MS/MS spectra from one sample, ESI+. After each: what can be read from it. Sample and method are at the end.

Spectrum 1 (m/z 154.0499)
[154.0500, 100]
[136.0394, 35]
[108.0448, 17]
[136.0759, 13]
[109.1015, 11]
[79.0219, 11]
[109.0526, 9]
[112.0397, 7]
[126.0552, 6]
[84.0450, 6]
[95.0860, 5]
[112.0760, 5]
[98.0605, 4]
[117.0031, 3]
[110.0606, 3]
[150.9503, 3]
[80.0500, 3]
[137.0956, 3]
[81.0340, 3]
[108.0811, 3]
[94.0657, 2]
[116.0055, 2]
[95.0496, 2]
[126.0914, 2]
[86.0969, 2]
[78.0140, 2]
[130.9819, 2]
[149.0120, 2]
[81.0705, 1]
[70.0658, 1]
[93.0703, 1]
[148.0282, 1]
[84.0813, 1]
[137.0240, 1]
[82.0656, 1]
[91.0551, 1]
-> C7H8NO3+; most likely C7H7NO3 as [M+H]+. No structure assigned. RT = 1.5 min.
Fragment ions: m/z 154.0500 C7H8NO3+ (precursor); m/z 136.0394 C7H6NO2+; m/z 126.0552 C6H8NO2+; m/z 112.0397 C5H6NO2+; m/z 110.0606 C6H8NO+; m/z 109.0526 C6H7NO+•; m/z 108.0448 C6H6NO+; m/z 98.0605 C5H8NO+; m/z 95.0496 C6H7O+; m/z 84.0450 C4H6NO+; m/z 81.0340 C5H5O+; m/z 80.0500 C5H6N+

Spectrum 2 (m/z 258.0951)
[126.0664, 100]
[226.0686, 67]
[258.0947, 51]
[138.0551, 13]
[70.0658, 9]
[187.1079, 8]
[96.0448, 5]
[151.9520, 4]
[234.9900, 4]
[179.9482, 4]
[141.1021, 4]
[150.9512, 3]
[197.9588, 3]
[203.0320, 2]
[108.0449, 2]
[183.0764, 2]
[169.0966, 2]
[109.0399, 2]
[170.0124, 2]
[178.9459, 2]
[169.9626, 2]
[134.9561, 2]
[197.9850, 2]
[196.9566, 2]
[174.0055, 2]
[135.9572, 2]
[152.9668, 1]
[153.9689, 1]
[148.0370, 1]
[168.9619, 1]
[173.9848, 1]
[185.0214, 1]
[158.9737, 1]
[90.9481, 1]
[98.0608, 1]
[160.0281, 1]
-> Best ion formula, uncertain: C9H17NNaO6+. This ion alone may not settle the call. RT = 1.5 min

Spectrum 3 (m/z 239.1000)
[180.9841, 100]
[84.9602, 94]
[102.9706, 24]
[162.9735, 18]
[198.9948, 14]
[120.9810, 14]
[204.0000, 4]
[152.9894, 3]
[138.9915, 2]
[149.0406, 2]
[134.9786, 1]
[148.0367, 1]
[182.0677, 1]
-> Best ion formula, uncertain: C9H16N2NaO4+. This ion alone may not settle the call. Much of the strong signal is not assigned to this ion. RT = 1.5 min

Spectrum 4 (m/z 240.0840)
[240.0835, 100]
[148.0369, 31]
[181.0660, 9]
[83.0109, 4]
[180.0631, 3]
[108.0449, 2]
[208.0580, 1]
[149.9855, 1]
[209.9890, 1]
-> C9H15NNaO5+; most likely C9H15NO5 as [M+Na]+. No structure assigned. RT = 1.5 min.
Fragment ions: m/z 240.0835 C9H15NNaO5+ (precursor); m/z 180.0631 C7H11NNaO3+; m/z 148.0369 C6H7NNaO2+; m/z 108.0449 C6H6NO+; m/z 83.0109 C2H4NaO2+

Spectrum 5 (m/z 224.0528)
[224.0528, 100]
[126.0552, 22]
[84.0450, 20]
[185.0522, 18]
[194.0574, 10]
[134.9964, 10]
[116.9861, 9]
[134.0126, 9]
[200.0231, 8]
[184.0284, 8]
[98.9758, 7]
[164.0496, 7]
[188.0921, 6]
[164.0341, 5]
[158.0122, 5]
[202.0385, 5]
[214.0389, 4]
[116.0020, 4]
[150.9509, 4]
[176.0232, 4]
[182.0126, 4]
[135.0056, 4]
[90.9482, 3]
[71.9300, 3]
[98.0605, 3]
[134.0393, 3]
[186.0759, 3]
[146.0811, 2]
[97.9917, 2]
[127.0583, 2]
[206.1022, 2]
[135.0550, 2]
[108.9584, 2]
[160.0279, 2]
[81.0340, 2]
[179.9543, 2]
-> The ion is C8H11NNaO5+. This ion alone may not settle the call. RT = 1.5 min

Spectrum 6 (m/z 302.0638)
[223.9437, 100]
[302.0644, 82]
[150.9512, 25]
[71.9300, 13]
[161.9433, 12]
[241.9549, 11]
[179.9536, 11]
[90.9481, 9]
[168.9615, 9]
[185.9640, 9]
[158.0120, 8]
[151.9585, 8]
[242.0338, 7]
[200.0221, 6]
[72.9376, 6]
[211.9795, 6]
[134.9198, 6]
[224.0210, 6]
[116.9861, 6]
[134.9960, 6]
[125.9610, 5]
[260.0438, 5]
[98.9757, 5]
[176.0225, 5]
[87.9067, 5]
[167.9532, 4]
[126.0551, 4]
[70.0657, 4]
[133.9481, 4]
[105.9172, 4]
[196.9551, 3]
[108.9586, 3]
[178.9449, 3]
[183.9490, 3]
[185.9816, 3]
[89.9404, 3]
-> Reads as inorganic or metal-containing ion. RT = 1.6 min

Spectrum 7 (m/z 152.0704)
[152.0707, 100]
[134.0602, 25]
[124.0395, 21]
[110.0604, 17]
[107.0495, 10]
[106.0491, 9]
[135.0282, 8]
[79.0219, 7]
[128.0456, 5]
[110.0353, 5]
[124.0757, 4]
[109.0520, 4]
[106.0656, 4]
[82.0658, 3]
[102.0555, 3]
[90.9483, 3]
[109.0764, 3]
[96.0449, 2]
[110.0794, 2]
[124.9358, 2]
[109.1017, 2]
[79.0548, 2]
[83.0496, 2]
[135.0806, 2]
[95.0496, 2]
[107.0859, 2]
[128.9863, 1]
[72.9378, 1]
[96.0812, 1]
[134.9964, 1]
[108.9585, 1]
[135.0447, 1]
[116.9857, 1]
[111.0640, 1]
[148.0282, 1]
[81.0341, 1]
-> C8H10NO2+; most likely C8H9NO2 as [M+H]+. No structure assigned. RT = 1.6 min.
Fragment ions: m/z 152.0707 C8H10NO2+ (precursor); m/z 135.0447 C8H7O2+; m/z 134.0602 C8H8NO+; m/z 124.0757 C7H10NO+; m/z 124.0395 C6H6NO2+; m/z 110.0604 C6H8NO+; m/z 109.0520 C6H7NO+•; m/z 107.0495 C7H7O+; m/z 106.0656 C7H8N+; m/z 102.0555 C4H8NO2+; m/z 96.0812 C6H10N+; m/z 96.0449 C5H6NO+; m/z 95.0496 C6H7O+; m/z 83.0496 C5H7O+; m/z 82.0658 C5H8N+; m/z 81.0341 C5H5O+; m/z 79.0548 C6H7+

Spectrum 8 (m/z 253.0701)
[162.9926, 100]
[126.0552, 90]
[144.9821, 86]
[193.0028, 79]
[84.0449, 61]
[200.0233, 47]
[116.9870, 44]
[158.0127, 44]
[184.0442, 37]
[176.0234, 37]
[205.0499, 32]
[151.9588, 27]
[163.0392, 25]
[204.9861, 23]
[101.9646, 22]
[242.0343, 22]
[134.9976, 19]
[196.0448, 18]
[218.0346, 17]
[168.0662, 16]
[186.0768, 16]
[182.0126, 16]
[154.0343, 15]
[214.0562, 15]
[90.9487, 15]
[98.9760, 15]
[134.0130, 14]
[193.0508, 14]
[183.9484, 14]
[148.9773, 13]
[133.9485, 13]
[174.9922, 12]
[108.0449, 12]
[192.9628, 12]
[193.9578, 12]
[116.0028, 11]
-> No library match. Formula: undetermined. Neutral losses: H2O + NH3 to 218.0346. By mass alone: 108.0449 C6H6NO+, 84.0449 C4H6NO+. Possible markers: 84.0449 (glutamate or glutamine fragment). RT = 1.6 min

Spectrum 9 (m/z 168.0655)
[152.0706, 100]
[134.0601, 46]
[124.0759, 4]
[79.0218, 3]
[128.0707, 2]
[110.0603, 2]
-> The ion is C8H10NO3+. RT = 1.7 min

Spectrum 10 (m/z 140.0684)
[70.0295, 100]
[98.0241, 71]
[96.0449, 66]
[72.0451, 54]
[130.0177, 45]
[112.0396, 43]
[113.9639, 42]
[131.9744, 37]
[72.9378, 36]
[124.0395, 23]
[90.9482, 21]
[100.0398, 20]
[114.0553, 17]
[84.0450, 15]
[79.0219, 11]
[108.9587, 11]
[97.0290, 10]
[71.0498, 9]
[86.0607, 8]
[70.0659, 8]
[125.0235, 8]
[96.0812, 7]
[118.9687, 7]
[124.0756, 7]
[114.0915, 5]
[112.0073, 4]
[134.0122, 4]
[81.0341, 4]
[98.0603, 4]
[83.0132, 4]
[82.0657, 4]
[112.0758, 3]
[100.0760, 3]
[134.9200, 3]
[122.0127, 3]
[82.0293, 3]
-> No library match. Formula: undetermined. By mass alone: 96.0449 C5H6NO+, 84.0450 C4H6NO+. RT = 1.7 min

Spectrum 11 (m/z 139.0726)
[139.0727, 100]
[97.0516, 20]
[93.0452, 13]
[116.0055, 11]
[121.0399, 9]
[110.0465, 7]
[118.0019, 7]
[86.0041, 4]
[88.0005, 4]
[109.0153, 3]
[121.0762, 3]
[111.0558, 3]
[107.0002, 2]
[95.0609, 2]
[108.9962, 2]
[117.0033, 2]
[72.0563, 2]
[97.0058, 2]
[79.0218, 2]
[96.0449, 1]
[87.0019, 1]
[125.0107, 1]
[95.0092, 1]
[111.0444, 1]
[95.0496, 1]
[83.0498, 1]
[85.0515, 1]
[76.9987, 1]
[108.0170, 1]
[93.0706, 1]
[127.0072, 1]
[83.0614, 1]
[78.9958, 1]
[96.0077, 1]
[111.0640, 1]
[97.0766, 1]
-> Best ion formula, uncertain: C4H7N6+. The call may need more than this one scan. RT = 1.7 min

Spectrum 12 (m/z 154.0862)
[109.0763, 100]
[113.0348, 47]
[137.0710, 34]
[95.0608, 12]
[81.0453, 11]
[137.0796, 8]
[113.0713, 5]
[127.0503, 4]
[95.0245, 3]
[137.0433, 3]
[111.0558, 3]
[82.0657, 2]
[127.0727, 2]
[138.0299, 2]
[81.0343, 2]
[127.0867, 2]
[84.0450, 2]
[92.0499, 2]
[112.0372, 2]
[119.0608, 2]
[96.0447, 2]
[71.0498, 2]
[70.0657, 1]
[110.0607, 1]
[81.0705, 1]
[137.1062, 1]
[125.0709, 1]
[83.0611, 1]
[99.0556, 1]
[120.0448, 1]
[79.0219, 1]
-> Best ion formula, uncertain: C8H12NO2+. Much of the strong signal is not assigned to this ion. RT = 1.8 min

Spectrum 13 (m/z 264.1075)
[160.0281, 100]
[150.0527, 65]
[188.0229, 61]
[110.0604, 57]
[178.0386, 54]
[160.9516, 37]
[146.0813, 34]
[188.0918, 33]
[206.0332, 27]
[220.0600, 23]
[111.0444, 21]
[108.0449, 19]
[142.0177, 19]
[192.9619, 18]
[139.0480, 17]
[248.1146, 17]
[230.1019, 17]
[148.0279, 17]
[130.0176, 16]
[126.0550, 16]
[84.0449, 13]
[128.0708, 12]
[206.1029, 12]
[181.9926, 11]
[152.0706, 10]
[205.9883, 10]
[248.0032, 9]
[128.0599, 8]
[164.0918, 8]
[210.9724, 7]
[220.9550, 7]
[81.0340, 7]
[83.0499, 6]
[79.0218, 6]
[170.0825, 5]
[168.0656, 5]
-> The ion is C10H18NO7+. A better scan would help confirm this. Much of the strong signal is not assigned to this ion. RT = 1.8 min

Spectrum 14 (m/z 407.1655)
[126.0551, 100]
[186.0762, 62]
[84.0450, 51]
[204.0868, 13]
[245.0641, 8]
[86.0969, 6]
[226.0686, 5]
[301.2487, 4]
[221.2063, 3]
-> Best ion formula, uncertain: C16H27N2O10+. RT = 1.8 min.
Fragment ions: m/z 204.0868 C8H14NO5+; m/z 186.0762 C8H12NO4+; m/z 126.0551 C6H8NO2+; m/z 86.0969 C5H12N+; m/z 84.0450 C4H6NO+

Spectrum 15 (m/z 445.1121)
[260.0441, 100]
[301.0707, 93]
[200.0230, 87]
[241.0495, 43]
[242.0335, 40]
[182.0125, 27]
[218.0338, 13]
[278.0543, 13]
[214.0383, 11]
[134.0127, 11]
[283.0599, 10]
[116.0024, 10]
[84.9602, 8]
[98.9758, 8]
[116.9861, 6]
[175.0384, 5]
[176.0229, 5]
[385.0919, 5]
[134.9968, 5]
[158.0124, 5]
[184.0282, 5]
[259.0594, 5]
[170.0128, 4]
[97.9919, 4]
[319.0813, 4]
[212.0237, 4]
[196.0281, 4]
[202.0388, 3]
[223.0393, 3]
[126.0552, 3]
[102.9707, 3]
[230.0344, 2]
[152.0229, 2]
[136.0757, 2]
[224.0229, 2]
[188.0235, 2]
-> Reads as metal adduct ion. RT = 1.8 min

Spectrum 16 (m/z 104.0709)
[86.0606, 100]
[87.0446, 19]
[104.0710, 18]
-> Tentatively 3-aminoisobutanoic acid, CC(CN)C(=O)O or a related isomer (C4H9NO2, [M+H]+). RT = 1.9 min.
Fragment ions: m/z 104.0710 C4H10NO2+ (precursor); m/z 87.0446 C4H7O2+; m/z 86.0606 C4H8NO+
Structure candidates for C4H9NO2 [M+H]+, most likely first: 0.26 3-aminoisobutanoic acid, CC(CN)C(=O)O; 0.74 none of these

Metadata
Source: Streptomyces sp. 11-1-2
Acquired on: Q Exactive
Preparation in this study: Agar plate cultures extracted with ethyl acetate, dried, redissolved in methanol; Vanquish UHPLC, C18 column, water/acetonitrile with formic acid gradient, Q Exactive Orbitrap, mixed polarity mode.
Genotype: wild type
Strain: 11-1-2
Time: 14 days
Medium: yeast extract-malt extract-starch agar
Material: agar culture ethyl acetate extract
Dataset: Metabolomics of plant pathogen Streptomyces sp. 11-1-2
Tags: Streptomyces, Phytotoxin, Plant pathogen, metabolomics
Repository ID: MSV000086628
